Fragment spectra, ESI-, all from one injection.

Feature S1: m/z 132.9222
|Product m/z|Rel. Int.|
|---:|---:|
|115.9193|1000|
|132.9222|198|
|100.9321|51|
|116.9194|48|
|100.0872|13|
Reads as inorganic or metal-containing ion. This scan alone may not settle the call. Observed at 28.6 min. Energy setting: 21.5.

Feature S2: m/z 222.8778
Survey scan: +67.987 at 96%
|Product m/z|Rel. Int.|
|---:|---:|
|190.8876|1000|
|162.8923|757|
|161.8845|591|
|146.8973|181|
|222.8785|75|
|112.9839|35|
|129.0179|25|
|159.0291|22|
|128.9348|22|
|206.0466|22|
Reads as inorganic or metal-containing ion. Observed at 28.6 min. Energy setting: 21.5.

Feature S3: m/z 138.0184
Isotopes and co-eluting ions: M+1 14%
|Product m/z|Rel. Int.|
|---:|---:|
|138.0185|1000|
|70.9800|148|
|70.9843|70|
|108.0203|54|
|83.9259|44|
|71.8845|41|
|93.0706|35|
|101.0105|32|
Reads as inorganic or metal-containing ion. This scan alone may not settle the call. Observed at 28.6 min. Energy setting: 21.5.

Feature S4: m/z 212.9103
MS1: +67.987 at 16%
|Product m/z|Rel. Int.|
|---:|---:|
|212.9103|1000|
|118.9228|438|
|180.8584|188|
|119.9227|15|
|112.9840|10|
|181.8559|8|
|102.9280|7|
Reads as inorganic or metal-containing ion. Observed at 28.6 min. Energy setting: 21.5.

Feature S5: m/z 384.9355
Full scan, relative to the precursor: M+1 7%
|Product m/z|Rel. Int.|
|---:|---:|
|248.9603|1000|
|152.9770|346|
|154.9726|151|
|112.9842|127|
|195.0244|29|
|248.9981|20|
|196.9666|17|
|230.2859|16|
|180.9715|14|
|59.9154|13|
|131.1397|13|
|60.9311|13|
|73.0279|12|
Reads as inorganic or metal-containing ion. Observed at 28.6 min. Energy setting: 21.5.

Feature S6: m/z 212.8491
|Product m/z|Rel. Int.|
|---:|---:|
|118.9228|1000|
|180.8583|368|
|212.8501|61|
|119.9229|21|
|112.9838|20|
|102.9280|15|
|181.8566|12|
Reads as inorganic or metal-containing ion. The spectrum may be mixed. Observed at 28.6 min. Energy setting: 21.5.

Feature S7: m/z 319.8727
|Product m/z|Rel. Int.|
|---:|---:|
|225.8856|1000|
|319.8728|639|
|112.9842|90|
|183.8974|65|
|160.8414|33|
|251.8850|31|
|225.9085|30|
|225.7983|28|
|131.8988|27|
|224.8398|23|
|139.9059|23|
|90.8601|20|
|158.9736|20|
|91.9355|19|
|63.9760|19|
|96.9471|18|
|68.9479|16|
Reads as inorganic or metal-containing ion. Observed at 28.6 min. Energy setting: 21.5.

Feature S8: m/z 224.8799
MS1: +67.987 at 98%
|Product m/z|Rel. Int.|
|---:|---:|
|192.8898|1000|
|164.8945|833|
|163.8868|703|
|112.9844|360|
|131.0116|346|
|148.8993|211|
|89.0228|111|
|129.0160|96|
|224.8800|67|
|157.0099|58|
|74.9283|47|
Reads as inorganic or metal-containing ion. Observed at 28.6 min. Energy setting: 21.5.

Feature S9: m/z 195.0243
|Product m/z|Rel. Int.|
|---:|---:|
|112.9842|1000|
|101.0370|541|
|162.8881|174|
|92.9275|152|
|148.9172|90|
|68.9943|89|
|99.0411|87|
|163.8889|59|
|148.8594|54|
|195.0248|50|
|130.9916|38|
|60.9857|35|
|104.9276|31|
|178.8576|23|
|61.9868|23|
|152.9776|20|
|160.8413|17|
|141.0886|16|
Reads as inorganic or metal-containing ion. The spectrum may be mixed. Observed at 28.6 min. Energy setting: 21.5.

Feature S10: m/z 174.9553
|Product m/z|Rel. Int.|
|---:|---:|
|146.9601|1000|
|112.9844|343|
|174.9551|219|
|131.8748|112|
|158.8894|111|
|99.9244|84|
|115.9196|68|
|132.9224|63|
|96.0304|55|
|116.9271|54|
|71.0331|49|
Reads as inorganic or metal-containing ion. This scan alone may not settle the call. Observed at 28.6 min. Energy setting: 21.5.

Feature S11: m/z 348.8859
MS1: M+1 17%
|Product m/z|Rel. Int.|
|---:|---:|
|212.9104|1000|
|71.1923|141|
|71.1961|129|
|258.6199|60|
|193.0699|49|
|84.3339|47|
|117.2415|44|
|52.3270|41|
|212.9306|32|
Reads as inorganic or metal-containing ion. This scan alone may not settle the call. Observed at 28.7 min. Energy setting: 21.5.

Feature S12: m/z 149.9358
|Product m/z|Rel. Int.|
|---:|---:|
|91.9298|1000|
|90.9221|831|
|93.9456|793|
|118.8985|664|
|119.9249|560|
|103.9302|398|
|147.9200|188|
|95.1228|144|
Reads as inorganic or metal-containing ion. Observed at 28.7 min. Energy setting: 21.5.

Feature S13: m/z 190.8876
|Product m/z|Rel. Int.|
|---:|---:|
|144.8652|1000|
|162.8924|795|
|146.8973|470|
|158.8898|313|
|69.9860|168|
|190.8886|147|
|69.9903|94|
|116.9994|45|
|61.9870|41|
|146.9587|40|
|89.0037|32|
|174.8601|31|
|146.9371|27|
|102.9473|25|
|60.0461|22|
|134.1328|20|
Reads as inorganic or metal-containing ion. The spectrum may be mixed. Observed at 28.7 min. Energy setting: 21.5.

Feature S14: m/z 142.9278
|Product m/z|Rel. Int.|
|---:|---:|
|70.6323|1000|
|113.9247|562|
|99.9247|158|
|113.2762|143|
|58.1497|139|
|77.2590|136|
Reads as inorganic or metal-containing ion. This scan alone may not settle the call. The spectrum may be mixed. Observed at 28.7 min. Energy setting: 21.5.

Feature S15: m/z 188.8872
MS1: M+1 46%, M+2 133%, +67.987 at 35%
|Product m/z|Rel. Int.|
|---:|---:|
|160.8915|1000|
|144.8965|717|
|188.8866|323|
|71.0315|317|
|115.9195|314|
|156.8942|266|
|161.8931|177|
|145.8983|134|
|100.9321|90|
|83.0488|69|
Reads as inorganic or metal-containing ion. Observed at 28.7 min. Energy setting: 21.5.

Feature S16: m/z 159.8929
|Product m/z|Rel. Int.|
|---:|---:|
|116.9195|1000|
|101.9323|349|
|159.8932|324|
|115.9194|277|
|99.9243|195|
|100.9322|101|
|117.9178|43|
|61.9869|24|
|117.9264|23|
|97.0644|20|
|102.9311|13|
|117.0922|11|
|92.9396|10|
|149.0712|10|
Reads as inorganic or metal-containing ion. The spectrum may be mixed. Observed at 28.7 min. Energy setting: 21.5.

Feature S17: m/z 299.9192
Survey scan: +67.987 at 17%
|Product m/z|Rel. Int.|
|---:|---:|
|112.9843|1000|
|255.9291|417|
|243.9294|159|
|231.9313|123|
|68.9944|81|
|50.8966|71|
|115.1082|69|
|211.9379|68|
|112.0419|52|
Reads as inorganic or metal-containing ion. Observed at 28.7 min. Energy setting: 21.5.

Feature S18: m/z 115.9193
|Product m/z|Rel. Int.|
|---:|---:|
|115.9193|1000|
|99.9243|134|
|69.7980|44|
Reads as inorganic or metal-containing ion. This scan alone may not settle the call. Observed at 28.7 min. Energy setting: 21.5.

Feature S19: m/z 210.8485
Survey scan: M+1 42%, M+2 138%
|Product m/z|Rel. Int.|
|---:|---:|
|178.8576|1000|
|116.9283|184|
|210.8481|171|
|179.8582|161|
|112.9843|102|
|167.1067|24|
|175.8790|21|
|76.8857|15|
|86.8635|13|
Reads as inorganic or metal-containing ion. Observed at 28.7 min. Energy setting: 21.5.

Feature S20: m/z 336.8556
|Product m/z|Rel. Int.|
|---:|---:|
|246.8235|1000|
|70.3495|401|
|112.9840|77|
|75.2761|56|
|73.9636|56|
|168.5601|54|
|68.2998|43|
Reads as inorganic or metal-containing ion. This scan alone may not settle the call. Observed at 28.7 min. Energy setting: 21.5.

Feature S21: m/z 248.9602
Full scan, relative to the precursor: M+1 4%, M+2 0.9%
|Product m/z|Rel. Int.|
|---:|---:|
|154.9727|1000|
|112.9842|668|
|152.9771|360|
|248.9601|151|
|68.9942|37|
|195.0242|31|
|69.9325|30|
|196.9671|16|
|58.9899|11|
Reads as inorganic or metal-containing ion. Observed at 28.7 min. Energy setting: 21.5.

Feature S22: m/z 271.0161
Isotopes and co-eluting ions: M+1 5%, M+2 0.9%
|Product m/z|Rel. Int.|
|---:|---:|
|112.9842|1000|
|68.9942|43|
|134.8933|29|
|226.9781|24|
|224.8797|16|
Reads as inorganic or metal-containing ion. Observed at 28.7 min. Energy setting: 21.5.

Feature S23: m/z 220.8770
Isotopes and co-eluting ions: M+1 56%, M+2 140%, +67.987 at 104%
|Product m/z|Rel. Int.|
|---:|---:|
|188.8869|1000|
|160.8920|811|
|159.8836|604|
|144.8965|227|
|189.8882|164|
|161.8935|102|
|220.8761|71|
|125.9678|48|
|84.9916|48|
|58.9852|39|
Reads as inorganic or metal-containing ion. Observed at 28.7 min. Energy setting: 21.5.

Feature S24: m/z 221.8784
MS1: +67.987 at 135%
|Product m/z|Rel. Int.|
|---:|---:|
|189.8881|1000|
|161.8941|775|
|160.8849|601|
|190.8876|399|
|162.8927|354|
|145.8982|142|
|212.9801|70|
Reads as inorganic or metal-containing ion. Observed at 28.8 min. Energy setting: 21.5.

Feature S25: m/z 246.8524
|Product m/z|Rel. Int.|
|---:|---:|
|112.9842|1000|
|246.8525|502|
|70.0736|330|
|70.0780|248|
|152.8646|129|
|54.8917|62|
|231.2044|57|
Reads as inorganic or metal-containing ion. This scan alone may not settle the call. Observed at 28.8 min. Energy setting: 21.5.

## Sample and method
Species: Solanum lycopersicum
Acquired on: Thermo Q Exactive Plus Orbitrap
Run details: strain: Moneymaker; treatment: hypoxia (48 h waterlogging); material: roots; method: C30 reversed phase, negative mode; extract: isopropanol/chloroform/methanol lipid extraction
Title: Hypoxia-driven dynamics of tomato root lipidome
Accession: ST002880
